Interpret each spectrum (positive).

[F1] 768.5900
86.098=136
125.000=112 <C2H6O4P+>
129.104=41
171.117=46 <C13H15+>
184.075=1000 <C5H15NO4P+>
768.594=218 <precursor>
Probably PC O-36:4, C44H82NO7P, as [M+H]+. tR 9.1 min.

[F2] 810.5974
83.062=48
124.999=71 <C2H6O4P+>
150.139=45
184.074=1000 <C5H15NO4P+>
425.197=40
794.492=40
796.908=45
806.565=72
807.489=57
807.558=42
810.593=180
Likely formula C46H84NO8P ([M+H]+, ion C46H85NO8P+). Class: Glycerophospholipids. A better scan would help confirm this. tR 9.1 min.

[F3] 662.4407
104.107=60 <C5H14NO+>
136.119=64
151.114=57
160.072=68
184.074=1000 <C5H15NO4P+>
207.106=55
225.985=64
264.902=59
271.128=66
311.195=112
315.754=57
319.219=53
329.203=66
341.158=60
342.312=53
343.833=57
366.851=76
381.082=59
387.978=66
417.217=60
451.204=57
497.955=59
509.808=55
553.238=59
584.786=60
596.311=62
619.091=64
659.370=57
Ion formula probably C34H65NO9P+. Class: Glycerophospholipids. tR 9.3 min.

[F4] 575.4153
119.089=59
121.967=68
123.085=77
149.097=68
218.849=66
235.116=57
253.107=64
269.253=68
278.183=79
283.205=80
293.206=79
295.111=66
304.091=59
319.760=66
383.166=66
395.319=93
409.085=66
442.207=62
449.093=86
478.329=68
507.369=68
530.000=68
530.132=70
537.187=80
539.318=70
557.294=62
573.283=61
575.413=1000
Ion formula probably C29H60NaO9+. This ion alone may not settle the call. tR 9.3 min.

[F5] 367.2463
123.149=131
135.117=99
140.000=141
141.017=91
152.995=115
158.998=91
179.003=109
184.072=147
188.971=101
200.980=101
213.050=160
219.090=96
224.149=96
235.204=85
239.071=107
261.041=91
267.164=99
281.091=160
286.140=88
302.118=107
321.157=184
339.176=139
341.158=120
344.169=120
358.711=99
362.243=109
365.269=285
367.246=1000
Precursor loses C5H8O4 to 235.204. Low-mass fragments fit 135.117 C10H15+. tR 9.6 min.

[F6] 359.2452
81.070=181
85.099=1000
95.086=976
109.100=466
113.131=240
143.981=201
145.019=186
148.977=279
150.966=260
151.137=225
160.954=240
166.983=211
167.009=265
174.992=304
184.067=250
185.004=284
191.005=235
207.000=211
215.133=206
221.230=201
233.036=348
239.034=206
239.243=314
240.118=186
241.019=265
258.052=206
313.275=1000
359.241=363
Low-mass fragments fit 95.086 C7H11+, 81.070 C6H9+. tR 9.8 min.

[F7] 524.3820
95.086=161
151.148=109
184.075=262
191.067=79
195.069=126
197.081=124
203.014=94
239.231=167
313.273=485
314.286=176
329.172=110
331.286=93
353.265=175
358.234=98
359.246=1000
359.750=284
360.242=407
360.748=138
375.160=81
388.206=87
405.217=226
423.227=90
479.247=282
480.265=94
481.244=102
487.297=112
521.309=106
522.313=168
Low-mass fragments fit 151.148 C11H19+, 95.086 C7H11+. tR 9.8 min.

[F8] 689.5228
95.084=94
113.132=88
125.000=193 <C2H6O4P+>
184.074=1000 <C5H15NO4P+>
185.074=67
221.227=71 <C16H29+>
239.236=165
313.168=119
313.273=361 <C19H37O3+>
353.264=181
354.270=257
355.266=219 <C24H35O2+>
357.152=141
357.743=67
358.250=64 <C19H37NO3P+>
359.247=368 <C18H36N2O3P+>
359.745=551
360.242=213
360.741=115
361.240=160
389.202=97
405.215=150 <C18H34N2O6P+>
478.347=94
524.380=205
524.887=129
525.389=160
525.888=129
526.901=71
Ion formula probably C37H74N2O7P+. tR 9.8 min.

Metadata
Source: Homo sapiens
Mass spectrometer: maXis 4G
Study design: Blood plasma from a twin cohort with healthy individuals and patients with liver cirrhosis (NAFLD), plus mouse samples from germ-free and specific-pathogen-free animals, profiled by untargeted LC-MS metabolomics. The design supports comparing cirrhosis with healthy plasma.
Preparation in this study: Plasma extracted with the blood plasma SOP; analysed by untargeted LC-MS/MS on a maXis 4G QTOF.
Run details: clinical group: healthy; material: blood plasma
Dataset: Nobel twin study blood plasma
